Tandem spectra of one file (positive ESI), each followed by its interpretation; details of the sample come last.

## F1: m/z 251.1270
91.0544 11 C7H7+
123.0455 32
123.0813 10 C8H11O+
133.0620 6
137.0600 8
145.1017 6 C11H13+
147.0449 10 C9H7O2+
151.0432 7
165.0548 100 C9H9O3+
175.0393 6
179.0719 10
193.0496 74 C10H9O4+
193.0837 10
194.0535 6
207.0648 9 C11H11O4+
235.0613 64
236.0689 9
251.1239 6
Best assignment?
Composition C14H19O4+; not identified further. A better scan would help confirm this. tR 184 s.

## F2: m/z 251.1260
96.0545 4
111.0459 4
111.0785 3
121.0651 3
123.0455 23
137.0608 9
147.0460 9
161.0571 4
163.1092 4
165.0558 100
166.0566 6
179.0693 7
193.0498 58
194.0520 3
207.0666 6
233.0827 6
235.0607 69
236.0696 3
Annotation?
Best ion formula, uncertain: C14H19O4+. A better scan would help confirm this. tR 207 s.

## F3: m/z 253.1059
97.0667 7
109.0644 5 C7H9O+
121.0618 8
123.0437 18
123.0820 10
135.0797 6 C9H11O+
137.0610 6
137.0976 11
147.0437 14 C9H7O2+
161.0602 12 C10H9O2+
165.0553 100 C9H9O3+
166.0580 7
175.0397 6 C10H7O3+
179.0695 13
193.0499 78 C10H9O4+
207.0684 5
235.0605 75
236.0674 8
Identity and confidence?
Likely formula C13H16O5 ([M+H]+, ion C13H17O5+). A better scan would help confirm this. tR 218 s.

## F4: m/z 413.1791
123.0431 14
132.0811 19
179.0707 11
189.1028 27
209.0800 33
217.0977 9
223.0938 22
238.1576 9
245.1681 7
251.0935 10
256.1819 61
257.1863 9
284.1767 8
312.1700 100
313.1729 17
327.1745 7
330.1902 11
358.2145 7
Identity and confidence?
By mass alone: 132.0811 C9H10N+. tR 227 s.

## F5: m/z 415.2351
97.0657 12 C6H9O+
115.0826 14
121.1015 18 C9H13+
123.0814 22 C8H11O+
132.0815 27 C9H10N+
134.0981 19
143.0812 20 C6H11N2O2+
171.1482 12 C9H19N2O+
189.1024 35 C11H13N2O+
209.0796 29
217.0957 11 C12H13N2O2+
238.1605 22
256.1812 88 C16H22N3+
257.1824 15
312.1710 100 C18H22N3O2+
313.1725 32
330.1854 22
415.2328 16 precursor
Which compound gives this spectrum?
Tentatively Tentoxin, CC(C)CC1NC(=O)C(C)N(C)C(=O)CNC(=O)C(=Cc2ccccc2)N(C)C1=O or a related isomer (C22H30N4O4, [M+H]+). Likely class: Carboxylic acids and derivatives. tR 229 s.
Possible structures for C22H30N4O4 [M+H]+ (probability): Tentoxin, CC(C)CC1NC(=O)C(C)N(C)C(=O)CNC(=O)C(=Cc2ccccc2)N(C)C1=O (0.68) | something else (0.32)

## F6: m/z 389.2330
109.1022 4
123.0417 4
132.0439 3
135.1186 4
149.0224 9 C8H5O3+
149.0563 4
163.0395 100 C9H7O3+
164.0428 9
181.0508 37
183.0606 4
189.1633 4
191.1832 6
203.1049 4
302.1893 4
353.2165 9
371.2279 12
376.2616 36
389.2332 4 precursor
Identity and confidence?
Likely formula C23H32O5 ([M+H]+, ion C23H33O5+). A better scan would help confirm this. tR 265 s.
Possible structures for C23H32O5 [M+H]+ (probability): Mer-NF5003E, CC1CCC2C(C)(C)C(O)CCC2(C)C12Cc1c(O)cc(CO)c(C=O)c1O2 (0.06) | CC1CCC2C(C)(C)C(O)CCC2(C)C12Cc1c(cc(CO)c(C=O)c1O)O2 (0.05) | COC(=O)c1cc(O)c2c(c1)OC1(C2)C(C)CCC2C(C)(C)C(O)CCC21C (0.05) | something else (0.84)

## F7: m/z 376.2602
125.0716 3 C6H9N2O+
126.0544 2 C6H8NO2+
208.1457 5
209.1291 21 C11H17N2O2+
210.1316 3
218.1290 8 C12H16N3O+
219.1145 2
274.1911 1 C16H24N3O+
275.1754 11 C16H23N2O2+
276.1820 2
292.2038 31
293.1875 18
294.1888 3
302.1876 30
303.1906 7
343.2272 1
358.2488 4 C21H32N3O2+
376.2604 100 precursor
What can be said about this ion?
Composition C21H34N3O3+; not identified further. Likely class: Benzene and substituted derivatives. tR 266 s.

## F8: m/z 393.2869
123.0822 1
193.0823 2
203.1087 1
208.1460 1
209.1305 4 C16H17+
210.1316 1
218.1254 2
275.1747 2
292.2031 11
293.1834 6 C16H25N2O3+
294.2088 1
302.1868 11
303.1896 5
335.1808 2
358.2466 3
376.2600 100 C21H34N3O3+
377.2626 27
378.2659 4
Best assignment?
Tentatively CC(C)(C)C(=O)Nc1cc(NC(=O)C(C)(C)C)cc(NC(=O)C(C)(C)C)c1 (C21H33N3O3, [M+NH4]+). Likely class: Benzene and substituted derivatives. tR 267 s.
Possible structures for C21H33N3O3 [M+NH4]+ (probability): CC(C)(C)C(=O)Nc1cc(NC(=O)C(C)(C)C)cc(NC(=O)C(C)(C)C)c1 (0.67) | N-[3,5-bis(2-methylbutanoylamino)phenyl]-2-methylbutanamide, CCC(C)C(=O)Nc1cc(NC(=O)C(C)CC)cc(NC(=O)C(C)CC)c1 (0.05) | something else (0.28)

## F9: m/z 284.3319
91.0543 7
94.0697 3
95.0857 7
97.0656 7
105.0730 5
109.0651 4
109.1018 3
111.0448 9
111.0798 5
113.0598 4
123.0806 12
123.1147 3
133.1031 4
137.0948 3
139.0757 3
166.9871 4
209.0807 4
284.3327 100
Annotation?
No annotation. tR 307 s.

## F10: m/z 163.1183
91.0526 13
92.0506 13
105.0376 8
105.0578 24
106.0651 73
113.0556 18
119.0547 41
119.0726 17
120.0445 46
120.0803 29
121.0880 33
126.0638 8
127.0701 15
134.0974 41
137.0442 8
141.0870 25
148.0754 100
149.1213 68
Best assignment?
Not annotated. tR 313 s.

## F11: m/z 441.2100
107.0840 49
109.1013 84 C8H13+
123.0412 82
123.0832 92
137.0965 58 C9H13O+
139.0756 54 C8H11O2+
145.1000 51 C11H13+
179.0699 51
179.1032 73 C9H16NaO2+
181.0832 50
193.0873 52
209.0769 47
211.0983 52
223.0936 100 C10H16NaO4+
237.1086 78
281.1358 57
311.1465 57
439.2228 47
What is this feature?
Likely formula C20H34O9 ([M+Na]+, ion C20H34NaO9+). A better scan would help confirm this. tR 329 s.

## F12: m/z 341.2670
95.0847 8 C7H11+
97.0662 7
107.0838 6
109.1012 21 C8H13+
121.0635 5
121.1017 8 C9H13+
123.0417 5
123.0805 10 C8H11O+
123.1155 9 C9H15+
135.1160 5 C10H15+
137.0964 7 C9H13O+
139.0745 5 C8H11O2+
139.1093 6
149.1325 5 C11H17+
161.1289 6
183.0632 11
209.0780 12
341.2687 100 precursor
What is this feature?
Best ion formula, uncertain: C20H37O4+. A better scan would help confirm this. tR 335 s.

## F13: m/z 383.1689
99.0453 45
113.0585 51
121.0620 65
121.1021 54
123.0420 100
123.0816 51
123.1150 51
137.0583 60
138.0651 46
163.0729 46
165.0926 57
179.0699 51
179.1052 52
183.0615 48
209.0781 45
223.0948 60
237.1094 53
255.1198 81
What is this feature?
Best ion formula, uncertain: C19H27O8+. A better scan would help confirm this. tR 338 s.

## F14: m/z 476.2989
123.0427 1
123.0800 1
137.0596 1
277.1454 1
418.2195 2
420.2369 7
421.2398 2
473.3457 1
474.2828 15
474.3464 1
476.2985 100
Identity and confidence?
Best ion formula, uncertain: C25H43NNaO6+. A better scan would help confirm this. tR 353 s.

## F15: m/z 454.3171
107.0495 8 C7H7O+
136.0759 25 C8H10NO+
148.1122 12 C10H14N+
149.0963 58 C10H13O+
151.1127 23 C10H15O+
154.0877 13
176.1071 47 C11H14NO+
178.1234 39 C11H16NO+
179.0699 9
195.1015 9
202.0853 8 C12H12NO2+
204.1024 32 C12H14NO2+
206.0810 39 C11H12NO3+
222.1127 41 C12H16NO3+
224.0916 8 C11H14NO4+
248.0925 26 C13H14NO4+
250.1078 100
251.1110 18
Best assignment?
Best ion formula, uncertain: C25H44NO6+. Another ion of the same compound would help confirm this. tR 353 s.

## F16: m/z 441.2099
121.0642 48
123.0411 94
123.0808 59 C8H11O+
137.0573 42
165.0511 41 C7H10NaO3+
177.0892 48
179.1036 44 C9H16NaO2+
181.0822 100
183.0686 37
193.0836 66
221.1148 41
235.1313 42
237.1100 65
239.0894 45
251.0888 37 C11H16NaO5+
251.1280 43 C14H19O4+
255.1222 76
267.1203 58
What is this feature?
Best ion formula, uncertain: C20H34NaO9+. A better scan would help confirm this. tR 357 s.

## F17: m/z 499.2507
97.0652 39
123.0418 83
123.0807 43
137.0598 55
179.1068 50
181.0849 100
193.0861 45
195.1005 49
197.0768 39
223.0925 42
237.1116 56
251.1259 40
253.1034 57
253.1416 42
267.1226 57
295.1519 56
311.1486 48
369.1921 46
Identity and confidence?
No confident match or formula. tR 369 s.

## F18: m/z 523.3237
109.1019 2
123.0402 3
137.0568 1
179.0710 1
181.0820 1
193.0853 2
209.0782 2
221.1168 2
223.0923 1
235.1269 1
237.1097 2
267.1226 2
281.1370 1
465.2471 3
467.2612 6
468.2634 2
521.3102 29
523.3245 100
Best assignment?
Precursor loses C4H8 to 467.2612. By mass alone: 109.1019 C8H13+. Candidate ion formulas, none certain: C27H48NaO8+ (85% of fragment height). tR 378 s.

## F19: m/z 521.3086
123.0423 3
123.0796 2 C8H11O+
164.0836 1
193.0861 1
195.1015 1
209.0788 1
251.1268 2
263.1273 2 C15H19O4+
263.1988 1
307.1541 1 C17H23O5+
409.1835 1 C19H30NaO8+
465.2473 14 C23H38NaO8+
466.2481 4
518.3714 1
519.2907 2
519.3661 2
519.4034 4
521.3090 100 precursor
Which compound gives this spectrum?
Likely formula C27H46O8 ([M+Na]+, ion C27H46NaO8+). A better scan would help confirm this. tR 380 s.

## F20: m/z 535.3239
97.0674 9
123.0423 12
123.0814 6 C8H11O+
137.0564 14
179.0663 7
181.0836 9
193.0847 11
209.0803 10
237.1093 7
255.1200 14
277.1090 9
295.1192 7 C15H19O6+
295.1521 7
479.2617 10 C24H40NaO8+
532.3893 17
533.2736 9
533.3796 14
535.3262 100 precursor
What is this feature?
Best ion formula, uncertain: C28H48NaO8+. A better scan would help confirm this. tR 388 s.

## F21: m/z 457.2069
121.0638 33
123.0425 100
123.0821 22
137.0579 54
165.0540 28 C9H9O3+
181.0847 59
183.0624 26
193.0828 19
207.1004 20 C12H15O3+
209.0784 48
237.1090 26
239.0920 22 C12H15O5+
251.1259 25
253.1047 24
265.1071 22
267.1212 20
269.1394 26 C14H21O5+
455.2226 28
What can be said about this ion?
Likely formula C20H34O10 ([M+Na]+, ion C20H34NaO10+). A better scan would help confirm this. tR 397 s.

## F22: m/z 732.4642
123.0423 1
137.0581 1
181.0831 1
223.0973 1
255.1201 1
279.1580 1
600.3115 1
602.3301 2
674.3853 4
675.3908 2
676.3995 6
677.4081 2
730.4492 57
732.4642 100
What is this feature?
Precursor loses C4H8 to 676.3995. Candidate ion formulas, none certain: C39H67NNaO10+ (96% of fragment height). tR 400 s.

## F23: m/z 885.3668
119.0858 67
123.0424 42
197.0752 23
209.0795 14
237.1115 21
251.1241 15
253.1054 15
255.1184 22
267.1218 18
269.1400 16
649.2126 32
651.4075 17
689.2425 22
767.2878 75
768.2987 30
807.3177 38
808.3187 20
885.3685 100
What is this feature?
Precursor loses C6H6 to 807.3177. By mass alone: 119.0858 C9H11+. tR 401 s.

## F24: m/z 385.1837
93.0696 11 C7H9+
121.0624 29
123.0426 68
123.0798 10 C8H11O+
137.0581 38
179.0688 17
179.1052 21
181.0833 16
183.0630 78
197.0806 17
209.0784 21
237.1110 24
253.1034 18 C11H18NaO5+
255.1209 100
267.1221 18
311.1427 11
383.1734 15
383.2018 12
Best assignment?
Best ion formula, uncertain: C17H30NaO8+. tR 402 s.

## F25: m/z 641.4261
187.0757 32 C12H11O2+
215.0717 49
217.0878 32
219.0666 67
233.0818 100 C13H13O4+
235.0979 45 C13H15O4+
243.0656 31 C14H11O4+
261.0764 91 C14H13O5+
263.0923 83 C14H15O5+
275.1292 42 C16H19O4+
279.0877 92 C14H15O6+
289.1443 52 C17H21O4+
307.0825 97 C15H15O7+
317.1391 92 C18H21O5+
325.0922 23 C15H17O8+
335.1493 31 C18H23O6+
391.2112 25
639.3869 45
What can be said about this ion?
Best ion formula, uncertain: C35H61O10+. Another ion of the same compound would help confirm this. tR 406 s.

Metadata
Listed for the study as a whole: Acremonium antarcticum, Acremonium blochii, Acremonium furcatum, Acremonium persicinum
Acquired on: impact HD
Preparation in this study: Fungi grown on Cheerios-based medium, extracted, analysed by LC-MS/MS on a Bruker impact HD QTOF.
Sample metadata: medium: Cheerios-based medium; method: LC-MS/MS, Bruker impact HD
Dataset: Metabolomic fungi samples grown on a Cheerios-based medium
Keywords: Metabolomic, fungi, Microbes, Cheerios
MassIVE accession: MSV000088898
